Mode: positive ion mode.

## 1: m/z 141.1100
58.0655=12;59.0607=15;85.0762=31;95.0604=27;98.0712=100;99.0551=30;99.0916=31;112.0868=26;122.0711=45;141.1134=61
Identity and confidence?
Low-mass fragments fit 59.0607 C2H7N2+, 58.0655 C3H8N+. No confident formula. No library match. Observed at 11.2 min.

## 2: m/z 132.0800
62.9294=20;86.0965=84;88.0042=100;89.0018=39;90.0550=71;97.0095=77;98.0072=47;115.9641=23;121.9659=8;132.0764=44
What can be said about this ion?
No confident formula. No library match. Observed at 11.7 min.

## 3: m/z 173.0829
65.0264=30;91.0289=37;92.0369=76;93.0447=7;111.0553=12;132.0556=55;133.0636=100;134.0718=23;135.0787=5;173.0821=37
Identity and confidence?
Low-mass fragments fit 132.0556 C7H6N3+, 93.0447 C5H5N2+, 91.0289 C5H3N2+. No confident formula. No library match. Observed at 11.3 min.

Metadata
Species: Homo sapiens
MS platform: Q Exactive
Preparation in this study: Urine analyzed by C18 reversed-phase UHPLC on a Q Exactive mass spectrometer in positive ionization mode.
Run details: material: urine; clinical group: healthy; method: C18 RP-UHPLC positive mode, Q Exactive
Title: SEED Grants - - Urine
